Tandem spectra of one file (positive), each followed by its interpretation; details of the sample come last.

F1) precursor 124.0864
84.056; 8 = C3H6N3+ loss of C3H4,
84.961; 6,
124.086; 100 = C6H10N3+ (precursor)
-> Ion C6H10N3+, likely [M+H]+ of C6H9N3; structure open. A better scan would help confirm this. Confidence 0.87. Retention time: 9.4 min.
Chance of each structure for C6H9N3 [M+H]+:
  1-cyclopropylpyrazol-3-amine, Nc1ccn(C2CC2)n1, p=0.08
  2-(azetidin-1-yl)-1H-imidazole, c1c[nH]c(N2CCC2)n1, p=0.05
  something else, p=0.87

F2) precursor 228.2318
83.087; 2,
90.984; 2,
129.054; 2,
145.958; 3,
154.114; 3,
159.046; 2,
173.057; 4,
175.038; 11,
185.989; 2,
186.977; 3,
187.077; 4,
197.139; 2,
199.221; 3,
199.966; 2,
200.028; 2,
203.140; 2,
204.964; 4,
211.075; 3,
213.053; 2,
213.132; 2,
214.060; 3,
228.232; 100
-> Ion formula probably C14H30NO+. Retention time: 9.4 min.

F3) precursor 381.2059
136.009; 8,
191.117; 8,
201.056; 12,
211.071; 10,
217.031; 9,
221.137; 10,
245.081; 21 = C14H13O4+ loss of C10H16,
255.099; 8 = C16H15O3+ loss of C8H14O,
257.063; 16,
257.087; 37,
269.113; 8,
271.099; 10,
296.847; 10,
297.114; 11,
313.144; 100 = C19H21O4+ loss of C5H8,
314.148; 30,
332.888; 8,
335.364; 9,
339.039; 9,
357.121; 9,
370.082; 8,
371.873; 9
-> Ion formula probably C24H29O4+. A better scan would help confirm this. Confidence 0.78. Retention time: 9.5 min.

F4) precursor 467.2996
88.061; 2,
154.956; 2,
183.171; 2,
216.887; 2,
227.091; 23 = C11H15O5+,
228.090; 4,
241.215; 9 = C15H29O2+,
242.221; 7,
246.070; 2,
267.124; 3,
268.122; 3,
301.064; 2,
331.216; 3,
341.068; 2,
344.189; 2,
395.054; 3,
415.104; 3,
423.784; 2,
426.734; 2,
432.438; 2,
464.282; 2,
467.299; 100 = C26H43O7+ (precursor)
-> Ion formula probably C26H43O7+. Confidence 0.58. Retention time: 9.3 min.

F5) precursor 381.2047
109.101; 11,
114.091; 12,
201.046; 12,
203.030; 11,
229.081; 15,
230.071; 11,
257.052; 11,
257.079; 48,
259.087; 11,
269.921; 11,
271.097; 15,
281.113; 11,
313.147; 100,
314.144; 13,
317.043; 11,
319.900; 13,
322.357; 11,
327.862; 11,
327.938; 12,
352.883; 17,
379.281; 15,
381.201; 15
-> Ion formula probably C24H29O4+. A better scan would help confirm this. Some main peaks are unassigned, so the spectrum may be mixed. Retention time: 9.5 min.

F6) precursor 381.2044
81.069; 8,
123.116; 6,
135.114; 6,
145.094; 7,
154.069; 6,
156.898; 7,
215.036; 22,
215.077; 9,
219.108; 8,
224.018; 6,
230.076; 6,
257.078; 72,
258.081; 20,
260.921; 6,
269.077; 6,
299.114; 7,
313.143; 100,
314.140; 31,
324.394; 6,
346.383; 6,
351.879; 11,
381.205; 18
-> Ion formula probably C24H29O4+. A better scan would help confirm this. Retention time: 9.5 min.

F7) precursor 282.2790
81.070; 2 = C6H9+,
83.085; 4 = C6H11+ loss of C12H25NO,
95.086; 2 = C7H11+ loss of C11H25NO,
97.101; 5 = C7H13+ loss of C11H23NO,
100.076; 2 = C5H10NO+ loss of C13H26,
109.101; 2 = C8H13+ loss of C10H23NO,
111.082; 2,
111.117; 3 = C8H15+ loss of C10H21NO,
114.090; 2 = C6H12NO+ loss of C12H24,
121.100; 2 = C9H13+ loss of C9H23NO,
125.133; 2 = C9H17+ loss of C9H19NO,
128.107; 3 = C7H14NO+ loss of C11H22,
135.116; 3 = C10H15+ loss of C8H21NO,
139.113; 2,
142.125; 2,
149.131; 2,
177.162; 2,
184.169; 2 = C11H22NO+ loss of C7H14,
191.181; 2,
247.240; 7 = C18H31+ loss of H2O + NH3,
265.252; 10 = C18H33O+ loss of NH3,
282.279; 100 = C18H36NO+ (precursor)
-> Tentatively the lipid FA 18:1 amide (C18H35NO, [M+H]+). Confidence 0.51. Retention time: 9.4 min.

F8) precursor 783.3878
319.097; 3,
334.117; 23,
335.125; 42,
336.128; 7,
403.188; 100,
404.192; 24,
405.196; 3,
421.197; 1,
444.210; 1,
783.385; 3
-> Ion formula probably C48H56NaO8+. Class: Coumarins and derivatives. Confidence 0.86. Retention time: 9.3 min.

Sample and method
Sample origin: Citrus sinensis
Acquired on: maXis 4G
Preparation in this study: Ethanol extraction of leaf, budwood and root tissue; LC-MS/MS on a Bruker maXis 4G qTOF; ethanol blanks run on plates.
Extract: ethanol
Project: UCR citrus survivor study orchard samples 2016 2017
